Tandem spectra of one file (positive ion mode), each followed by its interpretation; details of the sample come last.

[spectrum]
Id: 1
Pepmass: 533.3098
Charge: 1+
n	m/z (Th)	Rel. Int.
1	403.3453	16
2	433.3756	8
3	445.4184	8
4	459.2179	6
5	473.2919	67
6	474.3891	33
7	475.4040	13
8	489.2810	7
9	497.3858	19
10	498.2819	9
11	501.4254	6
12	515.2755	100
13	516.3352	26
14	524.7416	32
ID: Tentative composition C28H46NaO8+. Some main peaks are unassigned, so the spectrum may be mixed. Retention 599 s.

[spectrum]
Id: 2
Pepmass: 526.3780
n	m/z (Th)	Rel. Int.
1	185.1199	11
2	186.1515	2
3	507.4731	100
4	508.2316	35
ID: The ion is C26H55NO7P+. The selected precursor is its M+2 isotope peak. Retention 545 s.

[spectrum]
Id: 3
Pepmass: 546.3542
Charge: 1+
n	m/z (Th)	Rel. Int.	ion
1	104.1071	2
2	146.9823	100	C2H5NaO4P+
3	341.3062	69	C21H41O3+
4	363.2887	4
5	487.2808	94	C23H45NaO7P+
6	546.3553	19	precursor
ID: Probably LPC 18:0, C26H54NO7P, as [M+Na]+. (p = 0.74). Retention 525 s.

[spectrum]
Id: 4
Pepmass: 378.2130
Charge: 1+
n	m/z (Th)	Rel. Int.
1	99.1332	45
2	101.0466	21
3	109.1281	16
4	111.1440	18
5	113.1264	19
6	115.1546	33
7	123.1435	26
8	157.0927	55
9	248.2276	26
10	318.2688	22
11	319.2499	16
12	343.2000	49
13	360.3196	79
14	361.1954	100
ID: Tentative composition C17H32NO8+. A better scan would help confirm this. Some main peaks are unassigned, so the spectrum may be mixed. Retention 531 s.

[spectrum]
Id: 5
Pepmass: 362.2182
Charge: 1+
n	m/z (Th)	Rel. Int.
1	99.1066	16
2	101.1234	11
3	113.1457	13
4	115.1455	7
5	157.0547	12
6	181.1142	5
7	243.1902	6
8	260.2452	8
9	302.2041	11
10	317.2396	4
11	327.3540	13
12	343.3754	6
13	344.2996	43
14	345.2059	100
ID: The ion is C17H32NO7+. A better scan would help confirm this. Some main peaks are unassigned, so the spectrum may be mixed. Retention 583 s.

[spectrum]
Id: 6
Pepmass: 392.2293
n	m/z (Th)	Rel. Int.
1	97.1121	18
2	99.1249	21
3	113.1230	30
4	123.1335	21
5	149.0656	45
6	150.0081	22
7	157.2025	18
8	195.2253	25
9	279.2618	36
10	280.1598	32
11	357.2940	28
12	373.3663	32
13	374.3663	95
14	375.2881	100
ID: Tentative composition C18H34NO8+. A better scan would help confirm this. Some main peaks are unassigned, so the spectrum may be mixed. Retention 528 s.

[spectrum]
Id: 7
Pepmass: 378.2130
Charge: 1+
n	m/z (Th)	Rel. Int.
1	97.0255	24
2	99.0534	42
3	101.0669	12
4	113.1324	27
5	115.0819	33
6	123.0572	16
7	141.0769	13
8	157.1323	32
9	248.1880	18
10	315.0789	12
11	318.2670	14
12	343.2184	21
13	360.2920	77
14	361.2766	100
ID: By mass alone: 141.0769 C5H9N4O+, 113.1324 C8H17+. Retention 586 s.

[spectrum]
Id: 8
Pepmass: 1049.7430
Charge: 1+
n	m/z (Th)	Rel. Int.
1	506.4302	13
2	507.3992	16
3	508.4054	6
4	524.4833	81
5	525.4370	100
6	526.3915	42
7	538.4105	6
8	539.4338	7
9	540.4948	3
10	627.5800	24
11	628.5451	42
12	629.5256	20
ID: Tentative composition C52H109N2O14P2+. The selected precursor is its M+2 isotope peak. Retention 550 s.

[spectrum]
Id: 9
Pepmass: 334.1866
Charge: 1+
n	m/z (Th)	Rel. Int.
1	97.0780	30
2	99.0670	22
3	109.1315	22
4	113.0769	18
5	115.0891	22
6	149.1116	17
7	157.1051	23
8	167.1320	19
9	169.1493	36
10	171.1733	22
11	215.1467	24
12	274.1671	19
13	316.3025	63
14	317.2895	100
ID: The ion is C15H28NO7+. A better scan would help confirm this. Some main peaks are unassigned, so the spectrum may be mixed. Retention 581 s.

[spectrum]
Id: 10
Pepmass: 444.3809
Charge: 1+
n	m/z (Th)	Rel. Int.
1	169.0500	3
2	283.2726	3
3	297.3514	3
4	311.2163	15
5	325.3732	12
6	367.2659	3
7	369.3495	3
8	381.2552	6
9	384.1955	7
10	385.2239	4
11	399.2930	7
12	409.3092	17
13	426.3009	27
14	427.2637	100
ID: Likely siloxane background ion. A better scan would help confirm this. (p = 0.93). Retention 593 s.

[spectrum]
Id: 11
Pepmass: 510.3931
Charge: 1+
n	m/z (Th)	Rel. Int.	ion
1	104.1072	100	C5H14NO+
2	125.0003	4
3	184.0741	20	C5H15NO4P+
4	510.3933	61	precursor
ID: Probably LPC O-18:0, C26H56NO6P, as [M+H]+. (p = 0.75). Retention 602 s.

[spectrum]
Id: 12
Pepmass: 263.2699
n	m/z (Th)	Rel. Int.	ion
1	104.9925	10
2	123.0807	2
3	132.1386	100	C7H18NO+
4	203.1071	2
5	205.0854	2
6	217.1232	2
7	217.1594	3
8	245.1178	4
9	245.1541	6
10	245.2271	3
ID: Tentative composition C14H35N2O2+. (p = 0.74). Retention 679 s.

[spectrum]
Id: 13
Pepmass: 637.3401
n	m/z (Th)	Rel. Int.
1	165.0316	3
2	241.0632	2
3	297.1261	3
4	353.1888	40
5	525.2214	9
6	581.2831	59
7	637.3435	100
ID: Not annotated. Retention 556 s.

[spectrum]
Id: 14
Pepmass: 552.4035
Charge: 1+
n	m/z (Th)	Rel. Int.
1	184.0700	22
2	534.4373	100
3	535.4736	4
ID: Tentative composition C28H59NO7P+. Some main peaks are unassigned, so the spectrum may be mixed. Retention 670 s.

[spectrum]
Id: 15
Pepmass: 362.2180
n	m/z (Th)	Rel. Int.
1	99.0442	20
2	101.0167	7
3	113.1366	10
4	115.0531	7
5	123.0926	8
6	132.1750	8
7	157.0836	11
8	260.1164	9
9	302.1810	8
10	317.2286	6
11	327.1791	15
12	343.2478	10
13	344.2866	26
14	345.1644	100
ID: The ion is C17H32NO7+. A better scan would help confirm this. Retention 535 s.

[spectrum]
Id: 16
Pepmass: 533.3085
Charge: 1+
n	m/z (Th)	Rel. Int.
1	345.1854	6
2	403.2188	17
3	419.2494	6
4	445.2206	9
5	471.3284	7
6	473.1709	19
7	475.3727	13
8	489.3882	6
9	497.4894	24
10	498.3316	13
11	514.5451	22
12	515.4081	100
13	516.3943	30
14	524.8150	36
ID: Tentative composition C28H46NaO8+. A better scan would help confirm this. Some main peaks are unassigned, so the spectrum may be mixed. Retention 540 s.

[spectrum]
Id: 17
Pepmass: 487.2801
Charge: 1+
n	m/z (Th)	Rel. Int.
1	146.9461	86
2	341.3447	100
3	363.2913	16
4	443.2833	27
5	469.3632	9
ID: Tentative composition C23H45NaO7P+. A better scan would help confirm this. Retention 548 s.

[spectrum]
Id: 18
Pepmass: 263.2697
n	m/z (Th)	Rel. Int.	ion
1	104.9924	18
2	109.1015	3
3	121.1016	2
4	123.0806	3
5	132.1386	100	C7H18NO+
6	137.0967	2
7	146.1543	2
8	203.1078	3
9	217.1221	3
10	217.1597	3
11	245.1176	4
12	245.1542	9
13	245.1897	2
14	245.2271	6
ID: Tentative composition C14H35N2O2+. (p = 0.74). Retention 537 s.

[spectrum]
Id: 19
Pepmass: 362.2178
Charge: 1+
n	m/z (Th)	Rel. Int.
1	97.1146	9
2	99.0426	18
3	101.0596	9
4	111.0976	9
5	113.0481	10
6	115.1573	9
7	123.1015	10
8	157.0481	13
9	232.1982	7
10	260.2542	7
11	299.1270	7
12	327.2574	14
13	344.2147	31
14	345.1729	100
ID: The ion is C17H32NO7+. A better scan would help confirm this. Some main peaks are unassigned, so the spectrum may be mixed. Retention 696 s.

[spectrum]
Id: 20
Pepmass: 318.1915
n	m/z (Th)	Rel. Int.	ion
1	97.1100	15
2	99.0384	22
3	101.0609	8	C5H9O2+
4	109.0594	7
5	113.1024	6
6	115.1445	7
7	123.1264	4
8	127.0897	5
9	157.0783	36
10	169.0717	12	C5H13O6+
11	183.0497	5
12	243.2080	8
13	283.1146	13
14	301.1640	100	C15H25O6+
ID: Tentative composition C15H28NO6+. A better scan would help confirm this. (p = 0.75). Retention 608 s.

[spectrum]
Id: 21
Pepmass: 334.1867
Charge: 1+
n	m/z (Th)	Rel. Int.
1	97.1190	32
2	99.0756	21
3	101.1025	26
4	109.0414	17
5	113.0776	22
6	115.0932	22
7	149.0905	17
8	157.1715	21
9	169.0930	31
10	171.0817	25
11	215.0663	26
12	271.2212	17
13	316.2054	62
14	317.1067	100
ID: The ion is C15H28NO7+. A better scan would help confirm this. Some main peaks are unassigned, so the spectrum may be mixed. Retention 605 s.

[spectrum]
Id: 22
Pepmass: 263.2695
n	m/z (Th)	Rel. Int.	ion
1	104.9925	14
2	109.1014	3
3	123.0808	2
4	123.1172	2
5	132.1387	100	C7H18NO+
6	137.0967	2
7	146.1543	2
8	203.1076	3
9	217.1223	3
10	217.1598	3
11	245.1181	4
12	245.1542	7
13	245.1898	2
14	245.2271	5
ID: Tentative composition C14H35N2O2+. (p = 0.74). Retention 628 s.

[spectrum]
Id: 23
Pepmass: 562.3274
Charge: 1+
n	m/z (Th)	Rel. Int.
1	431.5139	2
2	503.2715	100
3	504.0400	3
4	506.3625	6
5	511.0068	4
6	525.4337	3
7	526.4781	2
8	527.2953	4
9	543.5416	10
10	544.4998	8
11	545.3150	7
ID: The ion is C26H54KNO7P+. A better scan would help confirm this. Some main peaks are unassigned, so the spectrum may be mixed. Retention 553 s.

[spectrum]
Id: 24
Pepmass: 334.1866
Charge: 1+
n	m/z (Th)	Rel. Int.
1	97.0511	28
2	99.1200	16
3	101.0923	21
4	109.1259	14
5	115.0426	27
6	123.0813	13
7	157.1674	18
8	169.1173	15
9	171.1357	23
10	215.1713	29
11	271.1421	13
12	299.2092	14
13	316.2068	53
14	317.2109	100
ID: By mass alone: 123.0813 C8H11O+, 97.0511 C3H5N4+. Retention 532 s.

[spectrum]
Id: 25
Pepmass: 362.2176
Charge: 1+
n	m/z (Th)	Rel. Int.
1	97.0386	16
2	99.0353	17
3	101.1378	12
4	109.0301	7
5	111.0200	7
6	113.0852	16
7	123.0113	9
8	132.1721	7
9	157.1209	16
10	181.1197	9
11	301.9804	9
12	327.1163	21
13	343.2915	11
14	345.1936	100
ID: The ion is C17H32NO7+. A better scan would help confirm this. Retention 626 s.

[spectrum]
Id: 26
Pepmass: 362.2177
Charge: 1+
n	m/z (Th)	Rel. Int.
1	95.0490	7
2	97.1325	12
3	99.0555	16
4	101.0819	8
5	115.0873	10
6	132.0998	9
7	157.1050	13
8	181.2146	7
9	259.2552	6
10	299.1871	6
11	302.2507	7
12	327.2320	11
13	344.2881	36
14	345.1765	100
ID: The ion is C17H32NO7+. A better scan would help confirm this. Retention 665 s.

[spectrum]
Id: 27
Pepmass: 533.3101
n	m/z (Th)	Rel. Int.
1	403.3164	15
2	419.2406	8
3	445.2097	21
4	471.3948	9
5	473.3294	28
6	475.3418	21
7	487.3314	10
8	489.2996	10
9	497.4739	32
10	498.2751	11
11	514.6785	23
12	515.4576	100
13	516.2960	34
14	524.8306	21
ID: Tentative composition C28H46NaO8+. A better scan would help confirm this. Some main peaks are unassigned, so the spectrum may be mixed. Retention 687 s.

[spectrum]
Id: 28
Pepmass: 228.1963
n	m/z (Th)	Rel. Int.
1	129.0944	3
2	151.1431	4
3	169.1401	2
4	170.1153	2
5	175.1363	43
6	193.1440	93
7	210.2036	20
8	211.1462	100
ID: The ion is C13H26NO2+. A better scan would help confirm this. Some main peaks are unassigned, so the spectrum may be mixed. Retention 624 s.

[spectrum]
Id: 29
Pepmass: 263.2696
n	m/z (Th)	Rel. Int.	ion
1	95.0855	3
2	104.9925	5
3	109.1014	2
4	123.0808	2
5	132.1387	100	C7H18NO+
6	137.0965	2
7	146.1545	2
8	203.1073	2
9	217.1229	3
10	217.1598	3
11	245.1184	4
12	245.1544	7
13	245.1914	2
14	245.2272	8
ID: Tentative composition C14H35N2O2+. (p = 0.74). Retention 586 s.

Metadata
MS platform: LTQ Velos ETD
Method: LC-MS/MS lipidomics positive mode
Run type: pooled QC
Dataset: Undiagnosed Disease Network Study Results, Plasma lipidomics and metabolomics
